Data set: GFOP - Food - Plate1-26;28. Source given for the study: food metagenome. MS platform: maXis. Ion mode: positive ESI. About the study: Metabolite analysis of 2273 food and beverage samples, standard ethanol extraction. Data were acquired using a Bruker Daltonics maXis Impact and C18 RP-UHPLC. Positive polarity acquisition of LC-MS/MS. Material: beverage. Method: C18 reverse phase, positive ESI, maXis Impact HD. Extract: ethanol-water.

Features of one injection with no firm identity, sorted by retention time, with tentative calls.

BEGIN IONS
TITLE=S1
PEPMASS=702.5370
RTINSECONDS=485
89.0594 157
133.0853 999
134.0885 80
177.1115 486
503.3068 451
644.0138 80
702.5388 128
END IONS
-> Best ion formula, uncertain: C35H76NO12+. Estimated probability 0.63.
Peak formulas, by exact mass: 702.5388: C35H76NO12+ precursor; 503.3068: C22H47O12+; 177.1115: C8H17O4+; 133.0853: C6H13O3+; 89.0594: C4H9O2+
Chance of each structure for C35H72O12 [M+NH4]+: CCCCCCCCCCCCCOCCOCCOCCOCCOCCOCCOCCOCCOCCOCCOCCO: 0.26; CCCCCCCCCCCC(C)OCCOCCOCCOCCOCCOCCOCCOCCOCCOCCOCCO (in silico): 0.04; something else: 0.70

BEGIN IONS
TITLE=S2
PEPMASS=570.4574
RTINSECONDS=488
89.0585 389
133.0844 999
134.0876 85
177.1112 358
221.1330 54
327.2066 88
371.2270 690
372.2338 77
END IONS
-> Best ion formula, uncertain: C29H64NO9+. A better scan would help confirm this.

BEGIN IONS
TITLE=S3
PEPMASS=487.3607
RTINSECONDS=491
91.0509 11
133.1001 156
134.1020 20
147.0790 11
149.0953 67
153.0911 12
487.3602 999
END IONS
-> Ion C25H52NaO7+, likely [M+Na]+ of C25H52O7; structure open. This ion alone may not settle the call. Estimated probability 0.74.
Peak formulas, by exact mass: 487.3602: C25H52NaO7+ precursor; 153.0911: C9H13O2+; 149.0953: C10H13O+; 133.1001: C10H13+

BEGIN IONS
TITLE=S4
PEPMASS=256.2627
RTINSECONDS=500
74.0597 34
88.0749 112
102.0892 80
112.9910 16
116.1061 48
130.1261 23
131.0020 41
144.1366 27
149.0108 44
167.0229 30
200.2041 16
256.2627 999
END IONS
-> The ion is C16H34NO+. A better scan would help confirm this.

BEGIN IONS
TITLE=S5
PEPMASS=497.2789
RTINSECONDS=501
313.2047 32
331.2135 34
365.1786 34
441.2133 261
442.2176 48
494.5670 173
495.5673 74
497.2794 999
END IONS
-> Best ion formula, uncertain: C32H37N2O3+. A better scan would help confirm this.

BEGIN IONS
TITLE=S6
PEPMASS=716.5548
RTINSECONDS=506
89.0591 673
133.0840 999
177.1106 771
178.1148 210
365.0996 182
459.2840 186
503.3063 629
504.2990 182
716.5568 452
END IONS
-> Best ion formula, uncertain: C36H78NO12+. A better scan would help confirm this.

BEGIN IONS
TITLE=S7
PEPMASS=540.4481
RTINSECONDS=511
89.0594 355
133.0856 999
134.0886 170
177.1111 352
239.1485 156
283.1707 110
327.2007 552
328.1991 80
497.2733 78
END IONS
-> Ion C28H62NO8+, likely [M+NH4]+ of C28H58O8; structure open. Estimated probability 0.82.
Peak formulas, by exact mass: 327.2007: C14H31O8+; 239.1485: C10H23O6+
Chance of each structure for C28H58O8 [M+NH4]+: CCCCCCCCCCCCCCOCCOCCOCCOCCOCCOCCOCCO: 0.51; CCCCCCCCCCCCC(C)OCCOCCOCCOCCOCCOCCOCCO (in silico): 0.03; something else: 0.46

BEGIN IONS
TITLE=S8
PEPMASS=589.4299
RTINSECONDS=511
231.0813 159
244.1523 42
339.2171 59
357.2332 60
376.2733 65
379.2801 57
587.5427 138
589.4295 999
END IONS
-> Best ion formula, uncertain: C30H62NaO9+. This ion alone may not settle the call.

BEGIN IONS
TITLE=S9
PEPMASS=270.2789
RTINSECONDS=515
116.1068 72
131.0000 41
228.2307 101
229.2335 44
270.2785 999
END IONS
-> [M+H]+ of C17H35NO; a weak lead is N-undecylhexanamide, CCCCCCCCCCCNC(=O)CCCCC or something close to it. Estimated probability 0.51.
Peak formulas, by exact mass: 270.2785: C17H36NO+ precursor; 228.2307: C14H30NO+; 116.1068: C6H14NO+
Chance of each structure for C17H35NO [M+H]+: N-propyltetradecanamide, CCCCCCCCCCCCCC(=O)NCCC: 0.24; N-undecylhexanamide, CCCCCCCCCCCNC(=O)CCCCC: 0.08; something else: 0.68

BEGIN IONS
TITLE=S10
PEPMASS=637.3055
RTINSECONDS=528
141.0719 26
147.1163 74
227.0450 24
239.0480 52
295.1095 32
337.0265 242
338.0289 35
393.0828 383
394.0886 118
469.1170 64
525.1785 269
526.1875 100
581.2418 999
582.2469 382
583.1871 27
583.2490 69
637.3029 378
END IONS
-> Best ion formula, uncertain: C33H51O8P2+. Estimated probability 0.58.
Peak formulas, by exact mass: 637.3029: C33H51O8P2+ precursor; 581.2418: C29H43O8P2+; 525.1785: C25H35O8P2+; 469.1170: C21H27O8P2+; 147.1163: C11H15+
Chance of each structure for C33H50O8P2 [M+H]+: CC(C)(C)c1ccc(OP2(=O)OCC3(CO2)COP(=O)(Oc2ccc(C(C)(C)C)cc2C(C)(C)C)OC3)c(C(C)(C)C)c1: 0.47; something else: 0.53

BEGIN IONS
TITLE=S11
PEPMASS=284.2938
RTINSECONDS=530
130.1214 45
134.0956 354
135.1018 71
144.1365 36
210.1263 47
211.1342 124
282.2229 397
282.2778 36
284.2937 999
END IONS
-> Best ion formula, uncertain: C18H38NO+.

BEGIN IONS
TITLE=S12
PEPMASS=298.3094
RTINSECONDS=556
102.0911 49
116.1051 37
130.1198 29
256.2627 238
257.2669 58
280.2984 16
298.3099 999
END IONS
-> Ion C19H40NO+, likely [M+H]+ of C19H39NO; structure open. Likely class: Fatty Acyls. Estimated probability 0.99.
Peak formulas, by exact mass: 298.3099: C19H40NO+ precursor; 280.2984: C19H38N+; 256.2627: C16H34NO+; 102.0911: C5H12NO+
Chance of each structure for C19H39NO [M+H]+: Hexadecanoic acid propylamide, CCCCCCCCCCCCCCCC(=O)NCCC: 0.15; Palmitoylisopropylamide, CCCCCCCCCCCCCCCC(=O)NC(C)C: 0.09; something else: 0.76

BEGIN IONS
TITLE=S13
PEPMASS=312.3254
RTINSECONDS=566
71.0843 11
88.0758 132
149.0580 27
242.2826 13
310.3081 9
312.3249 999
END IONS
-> Ion C20H42NO+, likely [M+H]+ of C20H41NO; structure open. Estimated probability 0.85.
Peak formulas, by exact mass: 312.3249: C20H42NO+ precursor; 242.2826: C16H36N+; 88.0758: C4H10NO+
Chance of each structure for C20H41NO [M+H]+: 4-hexadecylmorpholine, CCCCCCCCCCCCCCCCN1CCOCC1: 0.36; something else: 0.64

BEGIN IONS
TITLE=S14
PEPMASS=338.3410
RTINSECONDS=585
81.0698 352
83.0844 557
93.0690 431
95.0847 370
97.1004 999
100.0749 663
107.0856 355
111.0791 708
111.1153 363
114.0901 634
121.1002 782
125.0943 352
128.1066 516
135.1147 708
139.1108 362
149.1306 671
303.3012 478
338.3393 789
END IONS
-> Tentatively the lipid FA 22:1 amide (C22H43NO, [M+H]+). Estimated probability 0.50.
Peak formulas, by exact mass: 338.3393: C22H44NO+ precursor; 139.1108: C9H15O+; 128.1066: C7H14NO+; 121.1002: C9H13+; 107.0856: C8H11+; 100.0749: C5H10NO+; 97.1004: C7H13+; 95.0847: C7H11+; 93.0690: C7H9+; 83.0844: C6H11+; 81.0698: C6H9+

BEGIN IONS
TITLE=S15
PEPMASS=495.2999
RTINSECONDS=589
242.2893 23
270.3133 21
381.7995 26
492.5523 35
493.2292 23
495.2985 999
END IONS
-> The ion is C29H45NaO3P+. This ion alone may not settle the call.

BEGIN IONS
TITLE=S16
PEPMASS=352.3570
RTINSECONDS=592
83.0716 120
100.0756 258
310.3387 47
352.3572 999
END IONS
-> Best ion formula, uncertain: C23H46NO+. A better scan would help confirm this. Estimated probability 0.87.
Peak formulas, by exact mass: 352.3572: C23H46NO+ precursor; 100.0756: C5H10NO+

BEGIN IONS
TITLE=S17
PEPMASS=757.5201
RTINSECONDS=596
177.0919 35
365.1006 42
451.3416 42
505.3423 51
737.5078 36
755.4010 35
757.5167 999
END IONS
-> Best ion formula, uncertain: C43H75NaO7P+. This ion alone may not settle the call.

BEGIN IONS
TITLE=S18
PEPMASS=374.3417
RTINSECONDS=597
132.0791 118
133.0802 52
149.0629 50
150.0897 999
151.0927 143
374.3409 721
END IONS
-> The ion is C25H44NO+. A better scan would help confirm this. Much of the strong signal is not assigned to this ion.

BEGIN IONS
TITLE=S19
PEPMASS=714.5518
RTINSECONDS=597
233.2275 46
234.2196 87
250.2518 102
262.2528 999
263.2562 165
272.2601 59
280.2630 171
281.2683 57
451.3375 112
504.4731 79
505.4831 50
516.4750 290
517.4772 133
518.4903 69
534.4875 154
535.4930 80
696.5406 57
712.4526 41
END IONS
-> Tentatively the lipid HexCer 34:2;O3 (C40H75NO9, [M+H]+). Estimated probability 0.53.
Peak formulas, by exact mass: 696.5406: C40H74NO8+; 534.4875: C34H64NO3+; 518.4903: C34H64NO2+; 280.2630: C18H34NO+; 272.2601: C16H34NO2+; 262.2528: C18H32N+; 250.2518: C17H32N+; 233.2275: C17H29+

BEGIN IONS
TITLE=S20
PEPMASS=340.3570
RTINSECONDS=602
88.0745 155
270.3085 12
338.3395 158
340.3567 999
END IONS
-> The ion is C22H46NO+. A better scan would help confirm this.

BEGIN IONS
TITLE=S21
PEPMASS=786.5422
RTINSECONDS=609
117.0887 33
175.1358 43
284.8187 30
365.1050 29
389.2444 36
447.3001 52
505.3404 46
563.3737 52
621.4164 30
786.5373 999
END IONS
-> Best ion formula, uncertain: C46H77NO7P+. A better scan would help confirm this.

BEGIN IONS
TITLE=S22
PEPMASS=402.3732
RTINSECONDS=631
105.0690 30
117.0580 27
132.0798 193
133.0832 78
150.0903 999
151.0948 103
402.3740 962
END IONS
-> Ion C27H48NO+, likely [M+H]+ of C27H47NO; structure open. Estimated probability 0.78.
Peak formulas, by exact mass: 402.3740: C27H48NO+ precursor; 150.0903: C9H12NO+; 132.0798: C9H10N+
Chance of each structure for C27H47NO [M+H]+: N-octadecyl-3-phenylpropanamide, CCCCCCCCCCCCCCCCCCNC(=O)CCc1ccccc1: 0.18; CCCCCCCCCCCCCCCCCCNC(=O)c1ccc(CC)cc1 (in silico): 0.11; something else: 0.71

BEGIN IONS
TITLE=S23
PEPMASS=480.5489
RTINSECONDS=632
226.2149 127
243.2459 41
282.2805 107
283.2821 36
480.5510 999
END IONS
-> Best ion formula, uncertain: C33H70N+. A better scan would help confirm this.

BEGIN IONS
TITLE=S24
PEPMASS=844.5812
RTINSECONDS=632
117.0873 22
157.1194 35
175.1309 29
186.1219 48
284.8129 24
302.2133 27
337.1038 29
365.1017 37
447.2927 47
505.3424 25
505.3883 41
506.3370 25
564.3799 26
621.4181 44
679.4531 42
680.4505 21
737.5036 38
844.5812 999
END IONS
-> Best ion formula, uncertain: C49H83NO8P+. A better scan would help confirm this.

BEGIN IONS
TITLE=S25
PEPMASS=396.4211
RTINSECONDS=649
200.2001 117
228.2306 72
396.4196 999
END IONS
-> [M+H]+ of C26H53NO; a weak lead is N-tetradecyldodecanamide, CCCCCCCCCCCCCCNC(=O)CCCCCCCCCCC or something close to it. Likely class: Fatty Acyls. A better scan would help confirm this. Estimated probability 0.52.
Peak formulas, by exact mass: 396.4196: C26H54NO+ precursor; 228.2306: C14H30NO+; 200.2001: C12H26NO+
Chance of each structure for C26H53NO [M+H]+: N-tetradecyldodecanamide, CCCCCCCCCCCCCCNC(=O)CCCCCCCCCCC: 0.39; N-decylhexadecanamide, CCCCCCCCCCCCCCCC(=O)NCCCCCCCCCC: 0.15; N-octyloctadecanamide, CCCCCCCCCCCCCCCCCC(=O)NCCCCCCCC: 0.03; something else: 0.43
